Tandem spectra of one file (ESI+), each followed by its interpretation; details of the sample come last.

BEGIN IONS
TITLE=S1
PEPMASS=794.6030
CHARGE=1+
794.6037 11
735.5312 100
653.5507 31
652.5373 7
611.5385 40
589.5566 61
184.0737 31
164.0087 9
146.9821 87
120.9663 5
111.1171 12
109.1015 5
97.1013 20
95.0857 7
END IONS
Neutral losses: C3H9N to 735.5312. Tentatively the lipid PC O-36:2 (C44H86NO7P, [M+Na]+). Confidence 0.64. RT = 1311 s

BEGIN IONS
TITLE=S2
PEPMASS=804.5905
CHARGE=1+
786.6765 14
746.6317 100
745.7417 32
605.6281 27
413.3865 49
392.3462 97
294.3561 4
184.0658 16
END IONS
Ion formula probably C47H83NO7P+. RT = 1350 s

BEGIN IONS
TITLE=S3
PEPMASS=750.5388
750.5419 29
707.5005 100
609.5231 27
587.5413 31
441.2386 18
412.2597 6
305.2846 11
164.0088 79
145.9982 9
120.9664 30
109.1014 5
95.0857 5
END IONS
Small ions: 95.0857 C7H11+. Tentative formulas, best first: C41H78NNaO7P+ 0.09. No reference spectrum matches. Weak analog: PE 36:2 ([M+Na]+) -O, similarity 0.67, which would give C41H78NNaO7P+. RT = 1321 s

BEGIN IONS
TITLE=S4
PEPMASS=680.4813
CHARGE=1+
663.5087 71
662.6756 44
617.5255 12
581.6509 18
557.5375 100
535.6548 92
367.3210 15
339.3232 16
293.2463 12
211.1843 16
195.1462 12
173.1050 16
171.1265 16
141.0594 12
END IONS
Ion formula probably C42H67NO4P+. Another ion of the same compound would help confirm this. Much of the strong signal is not assigned to this ion. RT = 1283 s

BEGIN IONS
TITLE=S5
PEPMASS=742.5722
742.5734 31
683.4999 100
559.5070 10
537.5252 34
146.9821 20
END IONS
Neutral losses: C3H9N to 683.4999. C40H82NNaO7P+; most likely C40H82NO7P as [M+Na]+. No structure assigned. Confidence 0.95. RT = 1295 s

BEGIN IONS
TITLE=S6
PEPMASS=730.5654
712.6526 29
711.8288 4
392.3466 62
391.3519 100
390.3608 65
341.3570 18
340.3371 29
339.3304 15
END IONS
Ion formula probably C41H79NO7P+. The selected precursor is its M+2 isotope peak. RT = 1318 s

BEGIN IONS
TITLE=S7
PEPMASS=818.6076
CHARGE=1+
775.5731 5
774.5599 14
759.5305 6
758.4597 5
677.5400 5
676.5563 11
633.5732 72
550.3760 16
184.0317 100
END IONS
Likely the lipid PC O-40:7 (C48H84NO7P, [M+H]+). A better scan would help confirm this. Confidence 0.76. RT = 1273 s

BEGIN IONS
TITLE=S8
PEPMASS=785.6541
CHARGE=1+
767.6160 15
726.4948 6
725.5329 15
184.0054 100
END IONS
Ion formula probably C45H90N2O6P+. A better scan would help confirm this. Much of the strong signal is not assigned to this ion. RT = 1346 s

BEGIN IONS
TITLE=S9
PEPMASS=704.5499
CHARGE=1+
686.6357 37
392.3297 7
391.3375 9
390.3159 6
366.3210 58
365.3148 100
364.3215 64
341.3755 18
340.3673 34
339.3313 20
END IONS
Ion formula probably C39H77NO7P+. The selected precursor is its M+2 isotope peak. RT = 1312 s

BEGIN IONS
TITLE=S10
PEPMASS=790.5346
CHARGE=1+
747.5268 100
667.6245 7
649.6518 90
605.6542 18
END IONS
Ion formula probably C43H78NNaO8P+. A better scan would help confirm this. Much of the strong signal is not assigned to this ion. RT = 1277 s

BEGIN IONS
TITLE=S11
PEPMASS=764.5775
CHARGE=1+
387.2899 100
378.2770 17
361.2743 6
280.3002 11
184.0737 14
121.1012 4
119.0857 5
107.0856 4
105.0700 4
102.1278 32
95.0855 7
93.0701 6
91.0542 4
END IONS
Small ions: 119.0857 C9H11+, 102.1278 C6H16N+, 95.0855 C7H11+, 93.0701 C7H9+. No confident formula. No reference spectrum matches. RT = 1280 s

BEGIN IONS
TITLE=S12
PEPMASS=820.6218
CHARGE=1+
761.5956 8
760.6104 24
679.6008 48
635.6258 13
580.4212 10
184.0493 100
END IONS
Ion formula probably C48H87NO7P+. Confidence 0.68. RT = 1285 s

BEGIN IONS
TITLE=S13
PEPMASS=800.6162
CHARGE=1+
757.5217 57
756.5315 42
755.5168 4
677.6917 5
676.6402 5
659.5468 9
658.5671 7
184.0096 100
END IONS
The ion is C45H87NO8P+. A better scan would help confirm this. RT = 1303 s

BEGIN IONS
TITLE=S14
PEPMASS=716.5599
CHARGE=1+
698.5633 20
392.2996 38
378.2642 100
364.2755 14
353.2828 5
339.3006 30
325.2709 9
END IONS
Ion formula probably C40H79NO7P+. Class: Glycerophospholipids. Confidence 0.82. RT = 1357 s

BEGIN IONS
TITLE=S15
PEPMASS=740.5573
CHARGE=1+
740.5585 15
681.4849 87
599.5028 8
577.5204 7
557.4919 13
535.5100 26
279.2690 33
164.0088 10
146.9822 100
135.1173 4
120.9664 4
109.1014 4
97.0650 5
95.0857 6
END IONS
Neutral losses: C3H9N to 681.4849. C40H80NNaO7P+; most likely C40H80NO7P as [M+Na]+. No structure assigned. Confidence 0.88. RT = 1282 s

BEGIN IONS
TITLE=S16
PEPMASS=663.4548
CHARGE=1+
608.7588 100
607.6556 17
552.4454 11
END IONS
The ion is C42H64O4P+. A better scan would help confirm this. Much of the strong signal is not assigned to this ion. RT = 1281 s

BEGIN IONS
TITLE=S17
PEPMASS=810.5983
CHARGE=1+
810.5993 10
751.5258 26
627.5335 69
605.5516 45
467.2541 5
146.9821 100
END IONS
Neutral losses: C3H9N to 751.5258. Ion formula probably C44H86NNaO8P+. A better scan would help confirm this. Confidence 0.88. RT = 1335 s

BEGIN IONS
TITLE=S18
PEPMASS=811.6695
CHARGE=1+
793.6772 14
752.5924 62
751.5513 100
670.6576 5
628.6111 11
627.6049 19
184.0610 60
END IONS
Ion formula probably C47H92N2O6P+. A better scan would help confirm this. RT = 1357 s

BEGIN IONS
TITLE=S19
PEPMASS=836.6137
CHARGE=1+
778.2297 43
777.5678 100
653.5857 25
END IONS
C46H88NNaO8P+; most likely C46H88NO8P as [M+Na]+. No structure assigned. Class: Glycerophospholipids. A better scan would help confirm this. Confidence 0.81. RT = 1338 s

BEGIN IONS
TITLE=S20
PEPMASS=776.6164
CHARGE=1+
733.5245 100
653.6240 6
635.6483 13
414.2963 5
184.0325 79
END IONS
Ion formula probably C43H87NO8P+. A better scan would help confirm this. Much of the strong signal is not assigned to this ion. RT = 1355 s

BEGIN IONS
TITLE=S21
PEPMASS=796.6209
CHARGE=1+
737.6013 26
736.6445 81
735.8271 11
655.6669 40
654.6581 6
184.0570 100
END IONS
Ion formula probably C46H87NO7P+. A better scan would help confirm this. RT = 1313 s

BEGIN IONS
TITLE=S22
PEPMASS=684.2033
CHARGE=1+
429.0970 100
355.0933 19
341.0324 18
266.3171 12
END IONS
Likely siloxane background ion. A better scan would help confirm this. Confidence 0.93. RT = 1314 s

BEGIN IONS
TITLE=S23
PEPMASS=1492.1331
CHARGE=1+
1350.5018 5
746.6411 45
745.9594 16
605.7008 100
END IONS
Ion formula probably C82H161N2O16P2+. Another ion of the same compound would help confirm this. Much of the strong signal is not assigned to this ion. RT = 1349 s

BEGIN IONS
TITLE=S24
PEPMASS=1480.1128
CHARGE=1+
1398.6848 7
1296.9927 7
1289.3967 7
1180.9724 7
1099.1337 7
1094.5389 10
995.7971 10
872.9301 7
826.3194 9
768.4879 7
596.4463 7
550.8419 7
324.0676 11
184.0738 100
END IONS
Ion formula probably C84H157N2O14P2+. RT = 1324 s

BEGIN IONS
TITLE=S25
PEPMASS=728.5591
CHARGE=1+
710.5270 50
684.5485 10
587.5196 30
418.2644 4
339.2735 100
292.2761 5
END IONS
Ion formula probably C41H79NO7P+. A better scan would help confirm this. RT = 1313 s

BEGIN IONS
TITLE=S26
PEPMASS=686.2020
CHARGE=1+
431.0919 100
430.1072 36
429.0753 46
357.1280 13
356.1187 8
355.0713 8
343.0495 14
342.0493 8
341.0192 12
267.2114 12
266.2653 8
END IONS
Likely siloxane background ion. A better scan would help confirm this. Confidence 0.93. RT = 1316 s

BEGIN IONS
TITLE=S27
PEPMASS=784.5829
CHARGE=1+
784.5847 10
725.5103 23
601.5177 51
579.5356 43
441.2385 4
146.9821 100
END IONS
Neutral losses: C3H9N to 725.5103. Ion formula probably C42H84NNaO8P+. Confidence 0.63. RT = 1327 s

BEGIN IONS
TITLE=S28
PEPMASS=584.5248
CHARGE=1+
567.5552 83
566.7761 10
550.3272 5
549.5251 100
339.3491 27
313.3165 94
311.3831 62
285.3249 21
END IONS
Ion formula probably C35H70NO5+. Much of the strong signal is not assigned to this ion. RT = 1337 s

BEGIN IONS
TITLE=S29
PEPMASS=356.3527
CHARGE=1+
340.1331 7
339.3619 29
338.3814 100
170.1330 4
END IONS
The ion is C22H46NO2+. Much of the strong signal is not assigned to this ion. RT = 1283 s

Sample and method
Sample origin: Homo sapiens
MS platform: LTQ Orbitrap Velos
This injection: material: cells; strain: HEK293T; time: 48 h; treatment: viral protein N plasmid
Dataset: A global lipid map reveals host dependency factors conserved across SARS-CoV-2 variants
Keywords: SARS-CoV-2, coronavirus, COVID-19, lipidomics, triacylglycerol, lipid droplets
